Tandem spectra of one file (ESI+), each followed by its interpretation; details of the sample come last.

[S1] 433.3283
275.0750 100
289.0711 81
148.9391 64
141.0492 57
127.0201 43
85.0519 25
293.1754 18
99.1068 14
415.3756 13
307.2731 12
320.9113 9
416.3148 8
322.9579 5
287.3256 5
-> Ion formula probably C27H45O4+. This scan alone may not settle the call. Some main peaks are unassigned, so the spectrum may be mixed. RT 2727 s.

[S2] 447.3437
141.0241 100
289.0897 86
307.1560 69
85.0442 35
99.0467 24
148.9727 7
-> Composition C28H47O4+; not identified further. This scan alone may not settle the call. Some main peaks are unassigned, so the spectrum may be mixed. RT 2731 s.

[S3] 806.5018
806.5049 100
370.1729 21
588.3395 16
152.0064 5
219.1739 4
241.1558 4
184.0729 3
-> [M+Na]+ of C48H69N3O6; a weak lead is CC(C)Cc1cc(Cn2c(=O)n(Cc3cc(CC(C)C)c(O)c(C(C)(C)C)c3)c(=O)n(Cc3cc(CC(C)C)c(O)c(C(C)(C)C)c3)c2=O)cc(C(C)(C)C)c1O or something close to it. Estimated probability 0.51. RT 2740 s.
Peak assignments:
152.0064 = C3H3N3NaO3+
184.0729 = C10H11NNaO+
219.1739 = C15H23O+
241.1558 = C15H22NaO+
370.1729 = C18H25N3NaO4+
806.5049 = C48H69N3NaO6+ (precursor)
Possible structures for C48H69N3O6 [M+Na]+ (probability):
Irganox 3114, CC(C)(C)c1cc(Cn2c(=O)n(Cc3cc(C(C)(C)C)c(O)c(C(C)(C)C)c3)c(=O)n(Cc3cc(C(C)(C)C)c(O)c(C(C)(C)C)c3)c2=O)cc(C(C)(C)C)c1O, p=30%
CC(C)Cc1cc(Cn2c(=O)n(Cc3cc(CC(C)C)c(O)c(C(C)(C)C)c3)c(=O)n(Cc3cc(CC(C)C)c(O)c(C(C)(C)C)c3)c2=O)cc(C(C)(C)C)c1O, p=3%
not listed, p=67%

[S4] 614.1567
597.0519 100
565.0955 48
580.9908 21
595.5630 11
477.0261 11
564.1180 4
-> Likely siloxane background ion. This scan alone may not settle the call. Estimated probability 0.93. RT 2745 s.

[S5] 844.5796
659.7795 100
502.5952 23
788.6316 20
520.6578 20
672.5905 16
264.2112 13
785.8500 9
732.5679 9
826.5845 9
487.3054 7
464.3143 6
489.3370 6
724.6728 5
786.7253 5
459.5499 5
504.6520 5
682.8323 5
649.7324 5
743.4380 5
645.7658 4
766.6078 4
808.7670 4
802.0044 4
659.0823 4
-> Ion formula probably C49H83NO8P+. This scan alone may not settle the call. Some main peaks are unassigned, so the spectrum may be mixed. RT 2749 s.

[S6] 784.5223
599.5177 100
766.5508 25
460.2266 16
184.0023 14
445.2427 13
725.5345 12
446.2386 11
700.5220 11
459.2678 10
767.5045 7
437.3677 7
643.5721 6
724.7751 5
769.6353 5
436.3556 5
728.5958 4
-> Ion C48H70N3O6+, likely [M+H]+ of C48H69N3O6; structure open. This ion alone may not settle the call. Estimated probability 0.73. RT 2750 s.
Peak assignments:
436.3556 = C30H46NO+
445.2427 = C25H35NO6+•
446.2386 = C24H34N2O6+•
599.5177 = C43H67O+

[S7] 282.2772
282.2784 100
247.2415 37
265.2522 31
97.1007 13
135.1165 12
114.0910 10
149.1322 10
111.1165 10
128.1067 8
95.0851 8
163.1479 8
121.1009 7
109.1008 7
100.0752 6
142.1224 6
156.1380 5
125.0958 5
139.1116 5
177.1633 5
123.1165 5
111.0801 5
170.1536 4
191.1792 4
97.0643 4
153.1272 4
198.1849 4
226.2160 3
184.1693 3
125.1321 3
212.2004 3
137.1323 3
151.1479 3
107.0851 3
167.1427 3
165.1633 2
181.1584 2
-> Tentatively the lipid FA 18:1 amide (C18H35NO, [M+H]+). Estimated probability 0.61. RT 2754 s.
Peak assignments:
95.0851 = C7H11+
97.0643 = C6H9O+
97.1007 = C7H13+
100.0752 = C5H10NO+
107.0851 = C8H11+
109.1008 = C8H13+
111.0801 = C7H11O+
111.1165 = C8H15+
114.0910 = C6H12NO+
121.1009 = C9H13+
123.1165 = C9H15+
125.0958 = C8H13O+
125.1321 = C9H17+
128.1067 = C7H14NO+
135.1165 = C10H15+
137.1323 = C10H17+
139.1116 = C9H15O+
142.1224 = C8H16NO+
149.1322 = C11H17+
151.1479 = C11H19+
153.1272 = C10H17O+
156.1380 = C9H18NO+
165.1633 = C12H21+
167.1427 = C11H19O+
170.1536 = C10H20NO+
181.1584 = C12H21O+
184.1693 = C11H22NO+ (C7H14 lost)
198.1849 = C12H24NO+ (C6H12 lost)
212.2004 = C13H26NO+ (C5H10 lost)
226.2160 = C14H28NO+ (C4H8 lost)
247.2415 = C18H31+ (H2O + NH3 lost)
265.2522 = C18H33O+ (NH3 lost)
282.2784 = C18H36NO+ (precursor)

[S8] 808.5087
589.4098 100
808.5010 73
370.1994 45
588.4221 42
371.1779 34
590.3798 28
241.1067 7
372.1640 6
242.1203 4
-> Ion formula probably C48H69N3NaO6+. What was isolated is the M+2 isotope of that ion. Estimated probability 0.60. RT 2758 s.

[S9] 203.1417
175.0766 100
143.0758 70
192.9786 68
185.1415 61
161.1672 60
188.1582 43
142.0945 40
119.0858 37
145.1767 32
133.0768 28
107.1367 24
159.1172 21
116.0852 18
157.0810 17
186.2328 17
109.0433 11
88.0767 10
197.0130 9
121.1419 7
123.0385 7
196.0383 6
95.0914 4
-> Low-mass fragments fit 159.1172 C12H15+, 119.0858 C9H11+. No confident formula. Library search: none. RT 2759 s.

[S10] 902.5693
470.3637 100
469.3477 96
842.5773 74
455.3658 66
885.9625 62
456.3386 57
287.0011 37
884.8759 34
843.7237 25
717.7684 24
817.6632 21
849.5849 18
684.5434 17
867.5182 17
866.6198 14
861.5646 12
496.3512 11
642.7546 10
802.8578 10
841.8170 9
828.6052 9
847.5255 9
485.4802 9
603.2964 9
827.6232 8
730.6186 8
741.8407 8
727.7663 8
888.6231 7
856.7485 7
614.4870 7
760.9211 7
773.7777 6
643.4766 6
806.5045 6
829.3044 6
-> Ion formula probably C47H85NO13P+. Estimated probability 0.55. RT 2762 s.
Peak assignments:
287.0011 = C3H12O13P+
470.3637 = C30H48NO3+
614.4870 = C35H69NO5P+
643.4766 = C36H67O9+

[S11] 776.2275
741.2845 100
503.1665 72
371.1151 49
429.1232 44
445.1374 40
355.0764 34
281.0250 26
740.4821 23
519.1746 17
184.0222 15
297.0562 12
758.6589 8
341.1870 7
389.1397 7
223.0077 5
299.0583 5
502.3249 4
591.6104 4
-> Likely siloxane background ion. This scan alone may not settle the call. Estimated probability 0.93. RT 2763 s.

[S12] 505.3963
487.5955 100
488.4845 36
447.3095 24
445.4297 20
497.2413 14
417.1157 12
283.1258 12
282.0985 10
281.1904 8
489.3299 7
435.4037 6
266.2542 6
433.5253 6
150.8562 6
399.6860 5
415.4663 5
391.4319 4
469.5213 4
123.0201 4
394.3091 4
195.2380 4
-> Likely siloxane background ion. This scan alone may not settle the call. Estimated probability 0.93. RT 2768 s.

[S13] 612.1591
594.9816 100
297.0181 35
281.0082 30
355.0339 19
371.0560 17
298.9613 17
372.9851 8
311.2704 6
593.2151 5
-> Likely siloxane background ion. This scan alone may not settle the call. Estimated probability 0.93. RT 2769 s.

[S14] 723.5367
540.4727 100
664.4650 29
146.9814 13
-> Tentatively the lipid SM 34:2;O2 (C39H77N2O6P, [M+Na]+). Estimated probability 0.54. RT 2770 s.
Peak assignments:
146.9814 = C2H5NaO4P+
540.4727 = C34H63NNaO2+
664.4650 = C36H68NNaO6P+ (C3H9N lost)

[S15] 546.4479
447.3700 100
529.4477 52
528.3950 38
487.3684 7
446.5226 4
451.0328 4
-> Ion formula probably C34H60NO4+. This scan alone may not settle the call. Estimated probability 0.78. RT 2777 s.
Peak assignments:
447.3700 = C28H49NO3+•
529.4477 = C34H59NO3+•

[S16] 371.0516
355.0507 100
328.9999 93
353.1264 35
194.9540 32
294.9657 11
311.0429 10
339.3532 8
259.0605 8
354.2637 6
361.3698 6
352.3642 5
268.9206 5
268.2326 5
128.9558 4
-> Likely metal adduct ion. This scan alone may not settle the call. Estimated probability 0.76. RT 2780 s.

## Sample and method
Organism: Homo sapiens
Mass spectrometer: LTQ Orbitrap Velos
Preparation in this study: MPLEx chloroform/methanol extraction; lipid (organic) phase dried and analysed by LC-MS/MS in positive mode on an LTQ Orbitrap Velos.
Method: lipidomics, positive mode
Treatment: MERS-CoV delta16 mutant infection
Material: Calu-3 2B4 cells
Time: 3 hours
Data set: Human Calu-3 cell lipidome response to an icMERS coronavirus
